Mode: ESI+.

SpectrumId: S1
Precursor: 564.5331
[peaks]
250.254	5% <C17H32N+>
262.254	58% <C18H32N+>
280.265	9% <C18H34NO+>
301.143	5%
516.512	3%
528.514	11% <C36H66NO+ loss of 2 H2O>
546.524	100% <C36H68NO2+ loss of H2O>
564.536	26% <C36H70NO3+ precursor>
Interpretation: Tentatively the lipid Cer 36:2;O2 (C36H69NO3, [M+H]+). (p = 0.58). It comes off at 6.9 min.

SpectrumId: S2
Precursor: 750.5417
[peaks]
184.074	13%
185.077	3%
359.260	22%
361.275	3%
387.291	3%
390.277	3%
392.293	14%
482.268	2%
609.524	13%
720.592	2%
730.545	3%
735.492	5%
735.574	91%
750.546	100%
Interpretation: Best ion formula, uncertain: C43H77NO7P+. It comes off at 6.9 min.

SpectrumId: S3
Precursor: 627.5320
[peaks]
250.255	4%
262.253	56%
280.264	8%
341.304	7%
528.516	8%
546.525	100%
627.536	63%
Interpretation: Candidate ion formulas, none certain: C36H71N2O6+ (score 0.59, explains 92%). Under C36H71N2O6+: assigned ions: 341.304 C21H41O3+, 280.264 C18H34NO+, 262.253 C18H32N+, 250.255 C17H32N+. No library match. It comes off at 7.0 min.

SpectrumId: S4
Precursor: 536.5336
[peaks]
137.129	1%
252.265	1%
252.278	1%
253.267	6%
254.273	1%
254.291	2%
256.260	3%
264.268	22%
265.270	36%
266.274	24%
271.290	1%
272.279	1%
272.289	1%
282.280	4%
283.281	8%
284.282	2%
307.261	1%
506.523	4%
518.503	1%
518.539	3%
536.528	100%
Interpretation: Best ion formula, uncertain: C35H68NO2+. The selected precursor is its M+2 isotope peak. It comes off at 7.1 min.

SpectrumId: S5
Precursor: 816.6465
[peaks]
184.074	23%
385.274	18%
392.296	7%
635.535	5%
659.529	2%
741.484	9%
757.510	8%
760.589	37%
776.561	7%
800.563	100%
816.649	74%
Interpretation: Ion formula C46H91NO8P+; adduct and structure open. It comes off at 7.1 min.

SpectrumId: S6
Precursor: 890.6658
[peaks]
184.073	18% <C5H15NO4P+>
762.602	56%
820.646	8%
834.602	17% <C48H85NO8P+ loss of C4H8>
862.634	100% <C50H89NO8P+ loss of C2H4>
890.661	34% <C52H93NO8P+ precursor>
Interpretation: Best ion formula, uncertain: C52H93NO8P+. This scan alone may not settle the call. (p = 0.70). It comes off at 7.1 min.

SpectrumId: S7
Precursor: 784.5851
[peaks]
146.981	2% <C2H5NaO4P+>
184.072	1%
579.533	3%
601.515	7%
629.550	1%
630.555	18%
725.507	14% <C39H75NaO8P+ loss of C3H9N>
763.603	3%
764.608	6%
771.578	13%
782.078	1%
784.580	100% <C42H84NNaO8P+ precursor>
Interpretation: Ion C42H84NNaO8P+, likely [M+Na]+ of C42H84NO8P; structure open. Likely class: Glycerophospholipids. This scan alone may not settle the call. (p = 0.79). It comes off at 7.1 min.

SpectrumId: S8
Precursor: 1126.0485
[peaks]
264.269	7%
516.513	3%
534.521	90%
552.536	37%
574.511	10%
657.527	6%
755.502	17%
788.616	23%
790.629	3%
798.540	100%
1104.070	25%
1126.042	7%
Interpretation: Best ion formula, uncertain: C70H138N2NaO6+. This ion alone may not settle the call. Much of the strong signal is not assigned to this ion. It comes off at 7.1 min.

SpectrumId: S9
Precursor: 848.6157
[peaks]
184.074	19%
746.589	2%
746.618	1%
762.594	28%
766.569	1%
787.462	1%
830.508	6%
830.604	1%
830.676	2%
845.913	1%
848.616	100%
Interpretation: Best ion formula, uncertain: C49H87NO8P+. It comes off at 6.9 min.

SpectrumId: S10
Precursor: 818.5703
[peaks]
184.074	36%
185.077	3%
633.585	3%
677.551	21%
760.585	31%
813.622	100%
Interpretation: Best ion formula, uncertain: C47H81NO8P+. This scan alone may not settle the call. It comes off at 6.9 min.

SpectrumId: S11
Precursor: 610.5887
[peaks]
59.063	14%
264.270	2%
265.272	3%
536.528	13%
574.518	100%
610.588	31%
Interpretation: Reads as inorganic or metal-containing ion. (p = 0.80). It comes off at 7.1 min.

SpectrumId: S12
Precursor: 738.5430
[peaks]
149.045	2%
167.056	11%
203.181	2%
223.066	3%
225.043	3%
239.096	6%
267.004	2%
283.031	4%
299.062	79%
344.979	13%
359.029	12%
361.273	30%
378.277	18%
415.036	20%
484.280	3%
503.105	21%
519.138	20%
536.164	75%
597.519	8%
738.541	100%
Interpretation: Best ion formula, uncertain: C42H77NO7P+. It comes off at 6.9 min.

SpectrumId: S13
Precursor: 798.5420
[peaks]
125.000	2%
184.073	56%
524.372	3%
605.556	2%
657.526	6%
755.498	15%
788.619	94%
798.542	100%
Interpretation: Ion formula C45H78NNaO7P+; adduct and structure open. This ion alone may not settle the call. It comes off at 7.1 min.

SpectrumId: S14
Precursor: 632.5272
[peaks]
117.069	4%
119.084	4%
121.099	6%
129.074	3%
131.086	5% <C10H11+>
133.101	4%
135.115	3%
145.105	7%
147.116	4%
149.101	3%
149.137	4%
163.145	3%
171.116	2%
173.129	2%
183.119	3%
187.152	4%
201.168	7%
239.237	6% <C16H31O+>
243.211	3%
267.209	17%
285.226	21%
313.276	100%
359.261	21% <C23H35O3+>
597.483	6%
597.503	3%
615.500	29% <C39H67O5+ loss of NH3>
615.531	8%
632.535	49%
Interpretation: Ion formula C39H70NO5+; adduct and structure open. This scan alone may not settle the call. (p = 0.96). It comes off at 7.2 min.

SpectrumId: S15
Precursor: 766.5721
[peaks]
146.982	2%
262.254	2% <C18H32N+>
279.269	1% <C19H35O+>
341.304	2% <C21H41O3+>
528.514	1% <C36H66NO+>
546.524	10% <C36H68NO2+>
561.525	1% <C37H69O3+>
581.544	1%
583.506	2% <C39H67O3+>
625.519	2%
627.535	17% <C41H71O4+>
651.534	1%
707.499	18% <C41H72O7P+ loss of C3H9N>
764.125	1%
766.571	100% <C44H81NO7P+ precursor>
Interpretation: Best ion formula, uncertain: C44H81NO7P+. (p = 0.65). It comes off at 7.0 min.

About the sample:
This injection: run type: pooled QC
Dataset: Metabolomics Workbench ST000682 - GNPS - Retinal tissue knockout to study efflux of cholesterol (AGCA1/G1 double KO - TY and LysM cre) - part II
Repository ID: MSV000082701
